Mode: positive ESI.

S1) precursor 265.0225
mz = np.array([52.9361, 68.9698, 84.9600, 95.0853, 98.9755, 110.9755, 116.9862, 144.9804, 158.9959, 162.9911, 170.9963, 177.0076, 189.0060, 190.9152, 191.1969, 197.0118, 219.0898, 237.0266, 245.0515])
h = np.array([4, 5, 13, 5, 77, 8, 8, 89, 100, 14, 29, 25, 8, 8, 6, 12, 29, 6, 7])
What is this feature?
Likely calcium adduct ion: CaC7H13O8+. Eluted at 1.4 min.

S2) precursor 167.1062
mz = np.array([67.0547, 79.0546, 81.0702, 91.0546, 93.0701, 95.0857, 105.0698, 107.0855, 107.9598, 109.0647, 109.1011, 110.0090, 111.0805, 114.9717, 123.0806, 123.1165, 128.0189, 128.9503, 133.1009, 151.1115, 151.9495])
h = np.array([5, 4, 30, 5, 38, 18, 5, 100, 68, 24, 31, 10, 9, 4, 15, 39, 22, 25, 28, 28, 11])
ion = ["C5H7+", "C6H7+", "C6H9+", "C7H7+", "C7H9+", "C7H11+", "C8H9+", "C8H11+", "", "C7H9O+", "C8H13+", "", "C7H11O+", "", "C8H11O+", "C9H15+", "", "", "", "", ""]
Best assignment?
Likely formula C10H14O2 ([M+H]+, ion C10H15O2+). Eluted at 1.5 min.
Structure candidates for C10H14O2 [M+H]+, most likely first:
- Nepetalactone, CC1=COC(=O)C2C(C)CCC12 (0.07)
- Wine lactone, CC1=CC2OC(=O)C(C)C2CC1 (0.04)
- not listed (0.89)

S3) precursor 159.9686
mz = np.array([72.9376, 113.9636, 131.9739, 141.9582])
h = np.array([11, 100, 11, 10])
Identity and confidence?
Reads as inorganic or metal-containing ion. Eluted at 1.5 min.

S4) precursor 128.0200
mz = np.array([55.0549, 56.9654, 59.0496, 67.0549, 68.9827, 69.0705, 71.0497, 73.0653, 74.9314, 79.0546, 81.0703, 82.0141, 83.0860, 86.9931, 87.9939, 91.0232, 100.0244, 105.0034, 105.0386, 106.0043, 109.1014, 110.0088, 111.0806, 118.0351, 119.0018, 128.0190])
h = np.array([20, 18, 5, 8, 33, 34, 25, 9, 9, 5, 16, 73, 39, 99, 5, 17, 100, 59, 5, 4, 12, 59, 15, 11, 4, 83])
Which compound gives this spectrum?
Likely magnesium adduct ion: MgC3H6NO3+. Eluted at 1.3 min.

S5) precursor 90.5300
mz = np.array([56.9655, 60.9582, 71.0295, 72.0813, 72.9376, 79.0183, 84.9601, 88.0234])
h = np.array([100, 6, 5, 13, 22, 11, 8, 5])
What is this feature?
Unknown. Eluted at 1.4 min.

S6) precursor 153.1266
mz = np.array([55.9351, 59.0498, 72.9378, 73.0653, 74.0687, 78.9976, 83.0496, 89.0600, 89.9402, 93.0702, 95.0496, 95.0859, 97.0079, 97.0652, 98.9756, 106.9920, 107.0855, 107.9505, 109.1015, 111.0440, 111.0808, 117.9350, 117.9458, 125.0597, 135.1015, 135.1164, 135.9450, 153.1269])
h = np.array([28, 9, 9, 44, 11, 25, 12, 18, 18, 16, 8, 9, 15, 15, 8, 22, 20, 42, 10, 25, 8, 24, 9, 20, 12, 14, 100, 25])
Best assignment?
Likely formula C10H16O ([M+H]+, ion C10H17O+). Some main peaks are unassigned, so the spectrum may be mixed. Eluted at 1.5 min.

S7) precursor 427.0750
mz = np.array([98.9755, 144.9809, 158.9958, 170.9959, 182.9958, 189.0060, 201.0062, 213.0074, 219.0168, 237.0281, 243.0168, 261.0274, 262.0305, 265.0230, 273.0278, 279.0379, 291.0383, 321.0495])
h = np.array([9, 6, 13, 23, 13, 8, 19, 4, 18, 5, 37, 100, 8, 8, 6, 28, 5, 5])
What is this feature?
Reads as metal adduct ion. Eluted at 1.4 min.

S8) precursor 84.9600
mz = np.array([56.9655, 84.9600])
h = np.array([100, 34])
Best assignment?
Reads as inorganic or metal-containing ion. Eluted at 1.4 min.

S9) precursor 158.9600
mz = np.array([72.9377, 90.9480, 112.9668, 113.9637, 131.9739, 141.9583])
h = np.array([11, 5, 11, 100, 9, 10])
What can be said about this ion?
Reads as inorganic or metal-containing ion. Eluted at 1.3 min.

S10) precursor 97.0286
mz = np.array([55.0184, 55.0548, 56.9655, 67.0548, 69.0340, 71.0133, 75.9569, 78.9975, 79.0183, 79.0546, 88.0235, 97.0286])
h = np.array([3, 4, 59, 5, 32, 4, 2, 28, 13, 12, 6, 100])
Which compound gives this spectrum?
Tentative composition C5H5O2+. Eluted at 1.5 min.

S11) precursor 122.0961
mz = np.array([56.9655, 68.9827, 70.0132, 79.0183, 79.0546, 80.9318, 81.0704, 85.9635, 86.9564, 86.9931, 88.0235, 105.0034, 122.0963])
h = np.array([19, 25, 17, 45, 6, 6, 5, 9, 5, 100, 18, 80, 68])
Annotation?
Tentative composition C8H12N+. This spectrum alone may not be enough to confirm it. Some main peaks are unassigned, so the spectrum may be mixed. Eluted at 1.3 min.

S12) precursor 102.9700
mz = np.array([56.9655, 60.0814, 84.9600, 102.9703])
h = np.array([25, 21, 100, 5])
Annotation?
Losses from the precursor: H2O to 84.9600, CH2O2 to 56.9655. Eluted at 1.4 min.

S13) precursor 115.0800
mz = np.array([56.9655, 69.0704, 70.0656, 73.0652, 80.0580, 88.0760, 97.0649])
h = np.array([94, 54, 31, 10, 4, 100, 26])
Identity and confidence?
Unassigned. Eluted at 1.4 min.

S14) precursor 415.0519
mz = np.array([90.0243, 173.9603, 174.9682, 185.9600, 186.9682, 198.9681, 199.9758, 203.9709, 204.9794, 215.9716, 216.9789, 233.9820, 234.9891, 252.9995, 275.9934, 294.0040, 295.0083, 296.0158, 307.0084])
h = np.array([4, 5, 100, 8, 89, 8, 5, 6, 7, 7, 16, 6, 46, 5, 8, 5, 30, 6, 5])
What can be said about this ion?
Reads as inorganic or metal-containing ion. Eluted at 1.5 min.

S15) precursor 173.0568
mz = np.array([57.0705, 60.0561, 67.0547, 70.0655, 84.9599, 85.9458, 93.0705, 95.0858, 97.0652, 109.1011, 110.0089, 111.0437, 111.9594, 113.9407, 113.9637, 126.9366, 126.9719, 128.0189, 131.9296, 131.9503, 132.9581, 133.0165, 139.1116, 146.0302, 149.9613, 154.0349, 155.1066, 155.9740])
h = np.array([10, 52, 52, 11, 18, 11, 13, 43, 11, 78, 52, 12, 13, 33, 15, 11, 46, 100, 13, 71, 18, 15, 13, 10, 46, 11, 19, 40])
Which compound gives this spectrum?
By mass alone: 93.0705 C7H9+, 70.0655 C4H8N+, 67.0547 C5H7+. Eluted at 1.4 min.

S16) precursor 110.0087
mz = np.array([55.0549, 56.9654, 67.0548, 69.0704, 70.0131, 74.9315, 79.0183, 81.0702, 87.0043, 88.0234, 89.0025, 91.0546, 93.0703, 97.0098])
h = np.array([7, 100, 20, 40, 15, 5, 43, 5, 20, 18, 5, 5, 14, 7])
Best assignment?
No confident match or formula. Eluted at 1.4 min.

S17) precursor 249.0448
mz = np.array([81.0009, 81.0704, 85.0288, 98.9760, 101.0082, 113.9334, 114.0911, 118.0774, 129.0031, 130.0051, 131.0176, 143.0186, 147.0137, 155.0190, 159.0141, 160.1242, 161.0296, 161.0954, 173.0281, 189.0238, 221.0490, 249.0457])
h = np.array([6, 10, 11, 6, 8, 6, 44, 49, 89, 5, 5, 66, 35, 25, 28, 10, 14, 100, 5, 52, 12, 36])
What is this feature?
Losses from the precursor: CO to 221.0490, C2H4O2 to 189.0238. By mass alone: 85.0288 C4H5O2+, 81.0704 C6H9+. Eluted at 1.5 min.

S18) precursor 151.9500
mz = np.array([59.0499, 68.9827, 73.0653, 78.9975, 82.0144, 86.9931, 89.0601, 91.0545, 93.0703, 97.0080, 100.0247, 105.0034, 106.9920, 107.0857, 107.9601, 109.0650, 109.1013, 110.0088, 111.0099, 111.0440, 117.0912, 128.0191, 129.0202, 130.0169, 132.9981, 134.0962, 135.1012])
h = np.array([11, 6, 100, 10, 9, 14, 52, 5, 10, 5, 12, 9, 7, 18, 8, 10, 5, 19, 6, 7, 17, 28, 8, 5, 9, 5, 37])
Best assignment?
No confident match or formula. Eluted at 1.3 min.

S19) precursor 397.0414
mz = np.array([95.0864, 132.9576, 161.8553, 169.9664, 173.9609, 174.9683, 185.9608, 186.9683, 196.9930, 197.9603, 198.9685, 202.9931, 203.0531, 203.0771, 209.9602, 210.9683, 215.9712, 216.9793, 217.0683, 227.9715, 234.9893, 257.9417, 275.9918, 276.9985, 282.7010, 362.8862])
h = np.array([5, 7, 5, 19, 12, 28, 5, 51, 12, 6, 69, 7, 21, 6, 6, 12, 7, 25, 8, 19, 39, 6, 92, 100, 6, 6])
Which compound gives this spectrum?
Reads as inorganic or metal-containing ion. A better scan would help confirm this. Eluted at 1.5 min.

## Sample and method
Organisms in the study include: Bacteria, Fungi
Acquired on: Q Exactive Plus
Setting: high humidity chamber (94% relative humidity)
Material: building material coupon swab
Title: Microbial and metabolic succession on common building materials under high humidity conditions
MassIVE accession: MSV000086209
